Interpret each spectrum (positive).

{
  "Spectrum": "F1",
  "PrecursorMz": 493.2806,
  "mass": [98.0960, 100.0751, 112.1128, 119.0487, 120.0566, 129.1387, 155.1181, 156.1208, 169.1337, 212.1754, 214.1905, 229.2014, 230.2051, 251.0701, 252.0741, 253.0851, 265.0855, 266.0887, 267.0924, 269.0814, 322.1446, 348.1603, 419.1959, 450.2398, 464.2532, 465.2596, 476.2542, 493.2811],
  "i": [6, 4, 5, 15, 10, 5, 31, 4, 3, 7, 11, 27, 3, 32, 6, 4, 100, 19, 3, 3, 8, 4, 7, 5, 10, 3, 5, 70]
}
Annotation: [M+H]+ of C28H36N4O4; a weak lead is O=C1C2c3cc(ccc3OC2c2ccc(O)cc2)C2CC(O)=NCCCN1CCCCNCCCN2 or something close to it. Class: 2-arylbenzofuran flavonoids. (p = 0.51). Elutes at 3.4 min.
Ranked candidates for C28H36N4O4 [M+H]+: O=C1C2c3cc(ccc3OC2c2ccc(O)cc2)C2CC(O)=NCCCN1CCCCNCCCN2: 0.35 | O=C1CC2NCCCNCCCCN(CCCN1)C(=O)C=Cc1ccc(O)c(c1)Oc1ccc2cc1: 0.12 | O=C1CC2NCCCNCCCCN(CCCN1)C(=O)C1c3c(cccc32)OC1c1ccc(O)cc1: 0.11 | O=C1CC2NCCCCNCCCN(CCCN1)C(=O)C1c3cc2ccc3OC1c1ccc(O)cc1: 0.06 | not listed: 0.36
Annotated peaks: 98.0960: C6H12N+ | 100.0751: C5H10NO+ | 112.1128: C7H14N+ | 119.0487: C8H7O+ | 129.1387: C7H17N2+ | 155.1181: C8H15N2O+ | 212.1754: C11H22N3O+ | 214.1905: C11H24N3O+ | 229.2014: C11H25N4O+ | 251.0701: C16H11O3+ | 253.0851: C16H13O3+ | 265.0855: C17H13O3+ | 322.1446: C20H20NO3+ | 348.1603: C22H22NO3+ | 419.1959: C25H27N2O4+ | 450.2398: C26H32N3O4+ | 464.2532: C27H34N3O4+ | 476.2542: C28H34N3O4+ | 493.2811: C28H37N4O4+ (precursor)

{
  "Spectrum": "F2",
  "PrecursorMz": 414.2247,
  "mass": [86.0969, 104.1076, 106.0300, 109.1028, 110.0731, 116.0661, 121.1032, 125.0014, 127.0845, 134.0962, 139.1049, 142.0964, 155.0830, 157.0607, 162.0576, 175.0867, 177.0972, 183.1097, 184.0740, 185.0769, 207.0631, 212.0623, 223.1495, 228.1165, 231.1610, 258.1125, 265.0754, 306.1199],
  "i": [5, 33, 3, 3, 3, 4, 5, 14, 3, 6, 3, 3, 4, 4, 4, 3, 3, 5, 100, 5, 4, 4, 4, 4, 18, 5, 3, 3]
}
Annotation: Tentatively the lipid LPC 9:0;O (C17H36NO8P, [M+H]+). (p = 0.74). Elutes at 3.4 min.
Annotated peaks: 86.0969: C5H12N+ | 104.1076: C5H14NO+ | 134.0962: C9H12N+ | 184.0740: C5H15NO4P+ | 231.1610: C15H21NO+•

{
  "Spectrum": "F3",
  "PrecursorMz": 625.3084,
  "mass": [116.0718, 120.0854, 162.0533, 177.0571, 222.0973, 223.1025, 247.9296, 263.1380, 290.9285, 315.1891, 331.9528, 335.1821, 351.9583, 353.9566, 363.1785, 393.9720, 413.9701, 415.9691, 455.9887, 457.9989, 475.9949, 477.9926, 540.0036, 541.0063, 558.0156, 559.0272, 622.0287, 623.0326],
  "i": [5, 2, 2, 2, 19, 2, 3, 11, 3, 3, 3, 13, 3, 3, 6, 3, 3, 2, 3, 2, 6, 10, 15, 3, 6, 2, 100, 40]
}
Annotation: Likely formula C29H44N4O11 ([M+H]+, ion C29H45N4O11+). Much of the strong signal is not assigned to this ion. Elutes at 3.7 min.

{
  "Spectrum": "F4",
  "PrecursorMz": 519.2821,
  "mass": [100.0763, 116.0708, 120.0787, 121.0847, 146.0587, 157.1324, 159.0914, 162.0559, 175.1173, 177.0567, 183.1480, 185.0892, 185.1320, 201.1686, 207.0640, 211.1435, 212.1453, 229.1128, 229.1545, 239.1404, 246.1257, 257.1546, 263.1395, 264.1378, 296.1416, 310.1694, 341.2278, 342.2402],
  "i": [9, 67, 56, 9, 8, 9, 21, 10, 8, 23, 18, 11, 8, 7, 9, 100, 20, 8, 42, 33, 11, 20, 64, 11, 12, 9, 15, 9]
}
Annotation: Likely formula C26H38N4O7 ([M+H]+, ion C26H39N4O7+). Class: Carboxylic acids and derivatives. (p = 0.90). Elutes at 3.7 min.
Annotated peaks: 100.0763: C5H10NO+ | 116.0708: C5H10NO2+ | 157.1324: C8H17N2O+ | 159.0914: C10H11N2+ | 177.0567: C13H7N+• | 183.1480: C10H19N2O+ | 185.1320: C14H17+ | 207.0640: C11H11O4+ | 211.1435: C11H19N2O2+ | 229.1128: C5H17N4O6+ | 229.1545: C11H21N2O3+ | 239.1404: C15H17N3+• | 246.1257: C15H18O3+• | 257.1546: C17H21O2+ | 263.1395: C14H19N2O3+ | 264.1378: C18H18NO+ | 296.1416: C19H20O3+• | 341.2278: C14H33N2O7+

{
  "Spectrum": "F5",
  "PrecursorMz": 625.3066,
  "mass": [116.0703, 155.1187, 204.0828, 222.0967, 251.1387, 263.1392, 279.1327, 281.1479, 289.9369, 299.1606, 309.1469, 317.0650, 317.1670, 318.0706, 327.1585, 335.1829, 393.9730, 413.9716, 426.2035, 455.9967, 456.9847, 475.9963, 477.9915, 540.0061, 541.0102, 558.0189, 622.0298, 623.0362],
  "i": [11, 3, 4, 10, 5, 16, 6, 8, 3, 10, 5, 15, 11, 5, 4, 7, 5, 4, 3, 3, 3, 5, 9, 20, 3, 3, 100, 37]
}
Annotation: Likely formula C29H44N4O11 ([M+H]+, ion C29H45N4O11+). Much of the strong signal is not assigned to this ion. Elutes at 3.8 min.

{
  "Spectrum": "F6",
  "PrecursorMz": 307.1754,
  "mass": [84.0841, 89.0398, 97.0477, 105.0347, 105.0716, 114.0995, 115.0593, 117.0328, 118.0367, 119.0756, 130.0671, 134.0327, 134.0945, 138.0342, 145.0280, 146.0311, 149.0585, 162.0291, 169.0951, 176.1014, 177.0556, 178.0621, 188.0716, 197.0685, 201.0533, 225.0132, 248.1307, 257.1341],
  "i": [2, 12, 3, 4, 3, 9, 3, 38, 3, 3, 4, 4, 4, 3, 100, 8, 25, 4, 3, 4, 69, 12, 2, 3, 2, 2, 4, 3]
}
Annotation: Likely formula C15H22N4O3 ([M+H]+, ion C15H23N4O3+). This scan alone may not settle the call. (p = 0.89). Elutes at 3.3 min.
Annotated peaks: 117.0328: C8H5O+ | 145.0280: C9H5O2+ | 162.0291: C7H4N3O2+ | 178.0621: C10H10O3+•

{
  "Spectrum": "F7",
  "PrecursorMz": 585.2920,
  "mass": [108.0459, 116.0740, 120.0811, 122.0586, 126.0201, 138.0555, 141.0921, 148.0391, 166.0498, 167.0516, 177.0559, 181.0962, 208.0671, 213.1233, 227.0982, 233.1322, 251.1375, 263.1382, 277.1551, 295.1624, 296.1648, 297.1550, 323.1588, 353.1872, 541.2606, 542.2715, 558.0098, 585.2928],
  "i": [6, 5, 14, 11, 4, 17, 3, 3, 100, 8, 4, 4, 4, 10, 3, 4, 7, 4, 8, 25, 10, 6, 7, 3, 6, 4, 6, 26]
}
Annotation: Tentative composition C30H41N4O8+. Another ion of the same compound would help confirm this. (p = 0.59). Elutes at 4.0 min.
Annotated peaks: 120.0811: C8H10N+ | 122.0586: C5H6N4+• | 138.0555: C7H8NO2+ | 166.0498: C8H8NO3+ | 213.1233: C10H17N2O3+ | 251.1375: C13H19N2O3+ | 277.1551: C15H21N2O3+ | 323.1588: C16H23N2O5+ | 585.2928: C30H41N4O8+ (precursor)

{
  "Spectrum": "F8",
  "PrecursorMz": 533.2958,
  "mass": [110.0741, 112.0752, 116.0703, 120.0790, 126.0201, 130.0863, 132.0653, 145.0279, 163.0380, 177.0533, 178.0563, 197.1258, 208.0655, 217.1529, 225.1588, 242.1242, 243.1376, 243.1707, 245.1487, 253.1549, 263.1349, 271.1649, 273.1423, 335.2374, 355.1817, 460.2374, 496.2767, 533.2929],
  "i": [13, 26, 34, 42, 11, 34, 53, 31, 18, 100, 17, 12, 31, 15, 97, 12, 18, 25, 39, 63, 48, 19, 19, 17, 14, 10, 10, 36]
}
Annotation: Likely formula C27H40N4O7 ([M+H]+, ion C27H41N4O7+). This scan alone may not settle the call. (p = 0.85). Elutes at 3.9 min.
Annotated peaks: 112.0752: C6H10NO+ | 116.0703: C5H10NO2+ | 130.0863: C6H12NO2+ | 132.0653: C5H10NO3+ | 145.0279: C9H5O2+ | 163.0380: C9H7O3+ | 225.1588: C12H21N2O2+ | 242.1242: C8H20NO7+ | 243.1376: C16H19O2+ | 243.1707: C12H23N2O3+ | 245.1487: C11H21N2O4+ | 253.1549: C13H21N2O3+ | 263.1349: C9H19N4O5+ | 271.1649: C13H23N2O4+ | 335.2374: C24H31O+ | 355.1817: C24H23N2O+ | 533.2929: C27H41N4O7+ (precursor)

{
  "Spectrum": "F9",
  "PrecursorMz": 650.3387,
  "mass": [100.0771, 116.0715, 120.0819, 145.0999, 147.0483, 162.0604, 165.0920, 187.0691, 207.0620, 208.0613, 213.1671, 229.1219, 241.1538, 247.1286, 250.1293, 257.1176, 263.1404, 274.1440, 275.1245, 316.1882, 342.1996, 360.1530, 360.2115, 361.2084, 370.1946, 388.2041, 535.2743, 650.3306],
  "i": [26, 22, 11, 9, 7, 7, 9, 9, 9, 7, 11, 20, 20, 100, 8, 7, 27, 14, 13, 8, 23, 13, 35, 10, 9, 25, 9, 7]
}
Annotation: Likely formula C31H47N5O10 ([M+H]+, ion C31H48N5O10+). (p = 0.76). Elutes at 3.9 min.
Annotated peaks: 207.0620: C6H11N2O6+ | 229.1219: C15H17O2+ | 241.1538: C12H21N2O3+ | 247.1286: C10H19N2O5+ | 257.1176: C16H17O3+ | 263.1404: C17H17N3+• | 274.1440: C16H20NO3+ | 275.1245: C11H19N2O6+ | 360.2115: C16H30N3O6+ | 361.2084: C15H29N4O6+ | 388.2041: C12H30N5O9+ | 535.2743: C26H39N4O8+

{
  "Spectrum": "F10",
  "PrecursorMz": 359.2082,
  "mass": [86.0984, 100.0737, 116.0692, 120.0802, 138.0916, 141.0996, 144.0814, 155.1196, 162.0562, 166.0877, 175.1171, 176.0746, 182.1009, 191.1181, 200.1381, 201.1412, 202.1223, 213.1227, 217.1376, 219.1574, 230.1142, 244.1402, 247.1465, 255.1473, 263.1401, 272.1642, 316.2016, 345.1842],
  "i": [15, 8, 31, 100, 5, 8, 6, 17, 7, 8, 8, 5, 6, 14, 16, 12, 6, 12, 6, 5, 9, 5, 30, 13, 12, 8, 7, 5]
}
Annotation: Fragments with one fitting formula: 144.0814 C10H10N+, 138.0916 C8H12NO+, 120.0802 C8H10N+. Elutes at 3.4 min.

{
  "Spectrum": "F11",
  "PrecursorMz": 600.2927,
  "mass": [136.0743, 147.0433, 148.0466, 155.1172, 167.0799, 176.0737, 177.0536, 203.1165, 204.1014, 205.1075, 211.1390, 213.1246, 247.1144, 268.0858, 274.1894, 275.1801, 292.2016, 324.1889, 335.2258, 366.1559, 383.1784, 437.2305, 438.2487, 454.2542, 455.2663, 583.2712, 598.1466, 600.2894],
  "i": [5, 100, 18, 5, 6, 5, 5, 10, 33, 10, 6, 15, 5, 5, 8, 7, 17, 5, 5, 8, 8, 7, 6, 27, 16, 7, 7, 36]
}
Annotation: Tentative composition C31H42N3O9+. (p = 0.80). Elutes at 3.3 min.
Annotated peaks: 147.0433: C9H7O2+ | 155.1172: C8H15N2O+ | 177.0536: C10H9O3+ | 203.1165: C12H15N2O+ | 204.1014: C12H14NO2+ | 213.1246: C13H15N3+• | 268.0858: C18H10N3+ | 274.1894: C16H24N3O+ | 275.1801: C21H23+ | 292.2016: C16H26N3O2+ | 366.1559: C18H24NO7+ | 383.1784: C18H27N2O7+ | 437.2305: C27H33O5+ | 438.2487: C23H36NO7+ | 454.2542: C22H36N3O7+ | 600.2894: C31H42N3O9+ (precursor)

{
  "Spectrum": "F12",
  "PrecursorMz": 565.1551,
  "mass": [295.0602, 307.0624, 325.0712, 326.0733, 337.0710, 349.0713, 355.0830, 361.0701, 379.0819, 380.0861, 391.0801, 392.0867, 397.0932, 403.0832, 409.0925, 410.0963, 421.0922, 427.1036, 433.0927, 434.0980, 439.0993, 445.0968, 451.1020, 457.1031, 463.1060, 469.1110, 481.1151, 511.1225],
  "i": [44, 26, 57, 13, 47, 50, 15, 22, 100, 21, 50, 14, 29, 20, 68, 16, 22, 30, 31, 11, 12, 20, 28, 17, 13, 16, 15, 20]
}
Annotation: The ion is C26H29O14+. Class: Flavonoids. (p = 1.00). Elutes at 3.4 min.
Annotated peaks: 295.0602: C17H11O5+ | 325.0712: C18H13O6+ | 337.0710: C19H13O6+ | 397.0932: C21H17O8+ | 403.0832: C23H15O7+ | 421.0922: C23H17O8+ | 427.1036: C22H19O9+ | 433.0927: C24H17O8+ | 439.0993: C23H19O9+ | 445.0968: C18H21O13+ | 451.1020: C24H19O9+ | 463.1060: C18H23O14+ | 469.1110: C24H21O10+ | 481.1151: C25H21O10+ | 511.1225: C26H23O11+

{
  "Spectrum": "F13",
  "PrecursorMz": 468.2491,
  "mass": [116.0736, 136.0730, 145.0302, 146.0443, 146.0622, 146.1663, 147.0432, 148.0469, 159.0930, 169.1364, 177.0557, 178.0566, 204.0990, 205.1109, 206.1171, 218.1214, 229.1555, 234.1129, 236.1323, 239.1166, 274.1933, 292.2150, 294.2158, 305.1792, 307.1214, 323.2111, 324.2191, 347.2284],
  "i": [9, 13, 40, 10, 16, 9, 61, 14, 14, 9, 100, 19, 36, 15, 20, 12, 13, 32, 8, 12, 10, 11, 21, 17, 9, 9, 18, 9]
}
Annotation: Likely formula C26H33N3O5 ([M+H]+, ion C26H34N3O5+). Elutes at 3.7 min.

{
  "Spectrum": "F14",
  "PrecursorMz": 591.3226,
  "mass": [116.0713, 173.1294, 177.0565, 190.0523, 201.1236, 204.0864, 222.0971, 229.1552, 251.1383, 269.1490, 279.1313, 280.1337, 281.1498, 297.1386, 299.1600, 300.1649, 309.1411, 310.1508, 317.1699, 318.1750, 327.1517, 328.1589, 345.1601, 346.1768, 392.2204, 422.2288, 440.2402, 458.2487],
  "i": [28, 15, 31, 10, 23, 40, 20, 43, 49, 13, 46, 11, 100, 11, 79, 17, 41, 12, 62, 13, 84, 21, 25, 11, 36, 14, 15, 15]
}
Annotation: Likely formula C26H46N4O11 ([M+H]+, ion C26H47N4O11+). (p = 0.74). Elutes at 3.6 min.
Annotated peaks: 116.0713: C5H10NO2+ | 177.0565: C13H7N+• | 201.1236: C9H17N2O3+ | 204.0864: C8H14NO5+ | 222.0971: C8H16NO6+ | 229.1552: C11H21N2O3+ | 251.1383: C13H19N2O3+ | 269.1490: C13H21N2O4+ | 281.1498: C14H21N2O4+ | 299.1600: C14H23N2O5+ | 309.1411: C10H21N4O7+ | 310.1508: C12H24NO8+ | 317.1699: C14H25N2O6+ | 327.1517: C10H23N4O8+ | 328.1589: C12H26NO9+ | 345.1601: C10H25N4O9+ | 392.2204: C22H32O6+• | 422.2288: C23H34O7+• | 440.2402: C21H34N3O7+ | 458.2487: C21H36N3O8+

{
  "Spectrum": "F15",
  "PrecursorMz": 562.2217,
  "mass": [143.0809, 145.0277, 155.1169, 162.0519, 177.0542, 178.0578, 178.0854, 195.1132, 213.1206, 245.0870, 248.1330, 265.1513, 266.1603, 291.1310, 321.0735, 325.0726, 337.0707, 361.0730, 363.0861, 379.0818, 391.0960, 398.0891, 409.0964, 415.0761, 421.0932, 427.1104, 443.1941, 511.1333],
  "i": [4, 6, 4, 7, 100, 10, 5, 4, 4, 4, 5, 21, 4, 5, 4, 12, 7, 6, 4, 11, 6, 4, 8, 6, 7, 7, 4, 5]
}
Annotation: Likely formula C27H35N3O8S ([M+H]+, ion C27H36N3O8S+). Class: Cinnamic acids and derivatives. (p = 0.78). Elutes at 3.5 min.
Ranked candidates for C27H35N3O8S [M+H]+: COc1cc(C=CC(=O)NCCCCNC(=O)CC(SCC(N)C(=O)O)c2ccc(O)c(OC)c2)ccc1O (in silico): 0.17 | not listed: 0.83
Annotated peaks: 145.0277: C9H5O2+ | 177.0542: C10H9O3+ | 178.0854: C10H12NO2+ | 266.1603: C11H24NO6+ | 325.0726: C15H17O6S+ | 361.0730: C18H17O6S+ | 391.0960: C18H19N2O6S+ | 398.0891: C17H20NO8S+ | 409.0964: C19H21O8S+ | 421.0932: C20H21O8S+ | 427.1104: C21H19N2O8+

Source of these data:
Sample origin: Mus musculus
Acquired on: maXis
Study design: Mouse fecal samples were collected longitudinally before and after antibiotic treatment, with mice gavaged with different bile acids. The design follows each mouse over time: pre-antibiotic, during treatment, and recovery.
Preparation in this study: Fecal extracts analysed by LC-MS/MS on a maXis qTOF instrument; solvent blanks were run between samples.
Material: feces
Method: maXis qTOF, LC-MS/MS
Treatment: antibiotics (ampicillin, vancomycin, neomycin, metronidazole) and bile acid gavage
Time: 24 hours
Study: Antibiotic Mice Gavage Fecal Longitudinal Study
